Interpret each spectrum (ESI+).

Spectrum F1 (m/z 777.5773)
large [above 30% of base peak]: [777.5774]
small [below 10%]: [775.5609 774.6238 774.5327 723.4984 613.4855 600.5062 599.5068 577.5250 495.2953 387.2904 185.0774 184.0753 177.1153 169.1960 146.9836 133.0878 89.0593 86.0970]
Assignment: Fragments with one fitting formula: 169.1960 C12H25+, 89.0593 C4H9O2+, 86.0970 C5H12N+. No formula scored well. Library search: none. Observed at 9.0 min.

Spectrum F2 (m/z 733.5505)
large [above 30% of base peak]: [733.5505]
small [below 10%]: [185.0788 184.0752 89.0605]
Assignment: Ion formula probably C39H78N2O8P+. Another ion of the same compound would help confirm this. Observed at 9.0 min.

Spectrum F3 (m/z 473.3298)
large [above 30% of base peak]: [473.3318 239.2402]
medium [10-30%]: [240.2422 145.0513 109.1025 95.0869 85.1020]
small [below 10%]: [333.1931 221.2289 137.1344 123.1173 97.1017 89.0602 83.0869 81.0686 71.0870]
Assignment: Fragments with one fitting formula: 123.1173 C9H15+, 109.1025 C8H13+, 95.0869 C7H11+, 89.0602 C4H9O2+, 85.1020 C6H13+. No formula scored well. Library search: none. Observed at 9.0 min.

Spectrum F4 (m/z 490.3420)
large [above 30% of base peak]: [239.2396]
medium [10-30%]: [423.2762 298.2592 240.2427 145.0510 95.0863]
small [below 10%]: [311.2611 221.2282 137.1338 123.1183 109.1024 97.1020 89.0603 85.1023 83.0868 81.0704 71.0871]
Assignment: Fragments with one fitting formula: 123.1183 C9H15+, 109.1024 C8H13+, 95.0863 C7H11+, 85.1023 C6H13+. No formula scored well. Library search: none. Observed at 9.0 min.

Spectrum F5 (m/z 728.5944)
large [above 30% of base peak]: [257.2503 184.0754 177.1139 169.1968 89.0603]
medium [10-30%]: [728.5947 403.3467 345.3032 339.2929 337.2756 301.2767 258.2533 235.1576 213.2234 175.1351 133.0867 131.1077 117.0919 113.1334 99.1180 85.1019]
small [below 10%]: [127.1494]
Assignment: Fragments with one fitting formula: 169.1968 C12H25+, 127.1494 C9H19+, 113.1334 C8H17+, 99.1180 C7H15+, 89.0603 C4H9O2+, 85.1019 C6H13+. Possible markers: 89.0603 (polyethylene glycol unit). No formula scored well. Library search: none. Observed at 9.0 min.

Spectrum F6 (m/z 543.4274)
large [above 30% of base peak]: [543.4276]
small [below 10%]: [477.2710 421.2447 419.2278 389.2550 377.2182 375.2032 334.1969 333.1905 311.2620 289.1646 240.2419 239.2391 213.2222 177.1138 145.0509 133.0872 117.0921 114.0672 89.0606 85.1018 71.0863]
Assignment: Fragments with one fitting formula: 117.0921 C6H13O2+, 89.0606 C4H9O2+, 85.1018 C6H13+, 71.0863 C5H11+. Possible markers: 89.0606 (polyethylene glycol unit). No formula scored well. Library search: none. Observed at 9.1 min.

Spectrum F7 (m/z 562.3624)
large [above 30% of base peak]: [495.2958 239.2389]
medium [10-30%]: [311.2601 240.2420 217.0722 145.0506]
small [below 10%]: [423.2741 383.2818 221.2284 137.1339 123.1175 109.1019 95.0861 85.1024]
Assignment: Fragments with one fitting formula: 109.1019 C8H13+, 95.0861 C7H11+. No formula scored well. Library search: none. Observed at 9.1 min.

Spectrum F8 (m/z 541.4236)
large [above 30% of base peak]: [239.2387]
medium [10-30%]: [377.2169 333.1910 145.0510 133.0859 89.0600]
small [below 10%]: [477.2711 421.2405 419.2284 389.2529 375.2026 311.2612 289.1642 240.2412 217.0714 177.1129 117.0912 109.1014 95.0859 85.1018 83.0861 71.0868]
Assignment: Fragments with one fitting formula: 109.1014 C8H13+, 95.0859 C7H11+, 89.0600 C4H9O2+, 85.1018 C6H13+, 83.0861 C6H11+. No formula scored well. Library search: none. Observed at 9.1 min.

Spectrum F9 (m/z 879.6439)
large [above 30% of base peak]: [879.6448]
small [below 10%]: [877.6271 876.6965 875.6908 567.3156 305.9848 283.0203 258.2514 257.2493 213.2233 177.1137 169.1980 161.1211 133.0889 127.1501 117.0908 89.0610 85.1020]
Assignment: Fragments with one fitting formula: 89.0610 C4H9O2+, 85.1020 C6H13+. Possible markers: 89.0610 (polyethylene glycol unit). No formula scored well. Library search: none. Observed at 9.1 min.

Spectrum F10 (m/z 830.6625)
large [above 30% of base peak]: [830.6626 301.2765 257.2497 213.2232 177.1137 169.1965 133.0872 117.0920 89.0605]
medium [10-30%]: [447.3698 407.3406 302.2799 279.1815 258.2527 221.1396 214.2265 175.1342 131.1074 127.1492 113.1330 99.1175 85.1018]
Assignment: Fragments with one fitting formula: 169.1965 C12H25+, 127.1492 C9H19+, 113.1330 C8H17+, 99.1175 C7H15+, 89.0605 C4H9O2+, 85.1018 C6H13+. Possible markers: 89.0605 (polyethylene glycol unit). No formula scored well. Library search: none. Observed at 9.1 min.

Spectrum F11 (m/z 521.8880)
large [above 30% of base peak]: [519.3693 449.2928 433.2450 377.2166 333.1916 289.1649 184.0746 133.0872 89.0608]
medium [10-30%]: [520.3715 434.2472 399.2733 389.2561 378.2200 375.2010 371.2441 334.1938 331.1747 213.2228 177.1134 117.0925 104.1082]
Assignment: Fragments with one fitting formula: 117.0925 C6H13O2+, 104.1082 C5H14NO+, 89.0608 C4H9O2+. Possible markers: 89.0608 (polyethylene glycol unit). No formula scored well. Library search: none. Observed at 9.1 min.

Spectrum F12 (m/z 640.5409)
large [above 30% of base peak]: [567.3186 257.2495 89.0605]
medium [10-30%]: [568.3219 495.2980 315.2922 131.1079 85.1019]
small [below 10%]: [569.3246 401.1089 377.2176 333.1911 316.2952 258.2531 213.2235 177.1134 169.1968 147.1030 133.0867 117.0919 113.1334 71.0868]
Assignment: Fragments with one fitting formula: 169.1968 C12H25+, 131.1079 C7H15O2+, 113.1334 C8H17+, 89.0605 C4H9O2+, 85.1019 C6H13+. Possible markers: 89.0605 (polyethylene glycol unit). No formula scored well. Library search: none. Observed at 9.1 min.

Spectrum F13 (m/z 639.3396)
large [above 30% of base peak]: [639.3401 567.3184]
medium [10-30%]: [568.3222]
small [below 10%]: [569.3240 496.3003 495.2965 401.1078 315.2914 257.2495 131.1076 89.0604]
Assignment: Fragments with one fitting formula: 89.0604 C4H9O2+. Formula candidates: C33H51O12+ (89% of fragment height). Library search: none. Observed at 9.2 min.

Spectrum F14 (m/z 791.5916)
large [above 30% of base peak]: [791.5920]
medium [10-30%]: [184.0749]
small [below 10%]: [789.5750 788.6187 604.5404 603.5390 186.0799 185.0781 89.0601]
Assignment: Ion formula probably C42H84N2O9P+. Another ion of the same compound would help confirm this. Observed at 9.2 min.
Peak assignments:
603.5390 C39H71O4+
791.5920 precursor

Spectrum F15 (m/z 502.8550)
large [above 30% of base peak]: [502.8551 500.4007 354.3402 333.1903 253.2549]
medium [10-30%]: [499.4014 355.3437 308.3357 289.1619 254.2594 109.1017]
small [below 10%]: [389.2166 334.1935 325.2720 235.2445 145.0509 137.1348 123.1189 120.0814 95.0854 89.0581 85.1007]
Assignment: Fragments with one fitting formula: 120.0814 C8H10N+, 109.1017 C8H13+, 85.1007 C6H13+. No formula scored well. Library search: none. Observed at 9.2 min.

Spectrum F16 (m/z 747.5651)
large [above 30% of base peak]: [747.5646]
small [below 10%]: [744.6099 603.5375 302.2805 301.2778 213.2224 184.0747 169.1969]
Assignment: Ion formula probably C40H80N2O8P+. Observed at 9.3 min.
Peak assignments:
169.1969 C12H25+
213.2224 C14H29O+
747.5646 precursor

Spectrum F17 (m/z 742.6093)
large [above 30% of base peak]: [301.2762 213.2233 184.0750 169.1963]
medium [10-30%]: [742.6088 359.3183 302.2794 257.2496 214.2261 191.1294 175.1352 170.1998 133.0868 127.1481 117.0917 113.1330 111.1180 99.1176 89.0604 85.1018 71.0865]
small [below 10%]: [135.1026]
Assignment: Fragments with one fitting formula: 169.1963 C12H25+, 127.1481 C9H19+, 113.1330 C8H17+, 111.1180 C8H15+, 99.1176 C7H15+, 89.0604 C4H9O2+, 85.1018 C6H13+, 71.0865 C5H11+. Possible markers: 89.0604 (polyethylene glycol unit). No formula scored well. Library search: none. Observed at 9.3 min.

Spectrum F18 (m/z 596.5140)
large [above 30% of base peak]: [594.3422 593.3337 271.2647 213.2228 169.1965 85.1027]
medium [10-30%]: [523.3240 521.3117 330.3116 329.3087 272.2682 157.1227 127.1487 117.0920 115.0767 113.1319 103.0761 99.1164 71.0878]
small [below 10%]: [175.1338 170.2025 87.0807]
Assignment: Fragments with one fitting formula: 169.1965 C12H25+, 127.1487 C9H19+, 115.0767 C6H11O2+, 113.1319 C8H17+, 99.1164 C7H15+, 85.1027 C6H13+. No formula scored well. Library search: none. Observed at 9.3 min.

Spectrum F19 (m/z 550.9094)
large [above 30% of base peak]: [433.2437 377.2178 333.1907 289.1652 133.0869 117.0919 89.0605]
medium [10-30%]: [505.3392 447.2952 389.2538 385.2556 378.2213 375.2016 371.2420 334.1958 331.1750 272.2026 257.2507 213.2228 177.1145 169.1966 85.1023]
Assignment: Fragments with one fitting formula: 169.1966 C12H25+, 89.0605 C4H9O2+, 85.1023 C6H13+. Possible markers: 89.0605 (polyethylene glycol unit). No formula scored well. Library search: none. Observed at 9.3 min.

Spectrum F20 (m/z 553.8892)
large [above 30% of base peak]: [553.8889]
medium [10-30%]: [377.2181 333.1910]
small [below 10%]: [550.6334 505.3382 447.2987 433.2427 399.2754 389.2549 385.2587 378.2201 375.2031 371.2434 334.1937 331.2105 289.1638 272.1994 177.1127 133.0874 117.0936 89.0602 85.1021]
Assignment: Fragments with one fitting formula: 89.0602 C4H9O2+, 85.1021 C6H13+. Possible markers: 89.0602 (polyethylene glycol unit). No formula scored well. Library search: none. Observed at 9.3 min.

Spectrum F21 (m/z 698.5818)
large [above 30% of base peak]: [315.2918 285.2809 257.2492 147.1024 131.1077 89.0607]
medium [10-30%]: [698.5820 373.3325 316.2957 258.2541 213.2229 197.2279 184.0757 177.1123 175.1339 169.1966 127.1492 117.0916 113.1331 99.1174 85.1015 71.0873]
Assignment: Likely formula C37H76O10 ([M+NH4]+, ion C37H80NO10+). Observed at 9.4 min.
Peak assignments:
85.1015 C6H13+
99.1174 C7H15+
113.1331 C8H17+
117.0916 C6H13O2+
127.1492 C9H19+
131.1077 C7H15O2+
147.1024 C7H15O3+
169.1966 C12H25+
175.1339 C9H19O3+
184.0757 C12H10NO+
197.2279 C14H29+
213.2229 C14H29O+
257.2492 C16H33O2+
285.2809 C18H37O2+
315.2918 C19H39O3+
373.3325 C22H45O4+
698.5820 precursor
Candidates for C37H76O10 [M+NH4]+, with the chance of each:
CCCCCCCCCCCCCCOCC(C)OCC(C)OCC(C)OCC(C)OCC(C)OCCOCCOCCOCCO 0.10
none of these 0.90

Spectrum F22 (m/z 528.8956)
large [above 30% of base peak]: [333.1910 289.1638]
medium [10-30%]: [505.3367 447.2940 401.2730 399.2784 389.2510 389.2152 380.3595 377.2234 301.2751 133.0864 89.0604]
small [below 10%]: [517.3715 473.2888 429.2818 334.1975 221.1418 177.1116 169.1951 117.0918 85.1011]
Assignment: Fragments with one fitting formula: 169.1951 C12H25+, 89.0604 C4H9O2+, 85.1011 C6H13+. Possible markers: 89.0604 (polyethylene glycol unit). No formula scored well. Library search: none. Observed at 9.4 min.

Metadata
Source given for the study: food metagenome
Acquired on: maXis
Study design: Untargeted LC-MS/MS metabolomics of simple and complex foods extracted in ethanol, part of a global food survey (plate 1). Samples were run at different dilutions alongside solvent blanks and standard mixes.
Preparation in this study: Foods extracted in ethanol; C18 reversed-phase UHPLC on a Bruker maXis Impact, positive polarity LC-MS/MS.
Material: food
Extract: ethanol
Method: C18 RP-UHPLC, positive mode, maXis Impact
Dose: 1x dilution
Study: FOOD Project - Plate 1
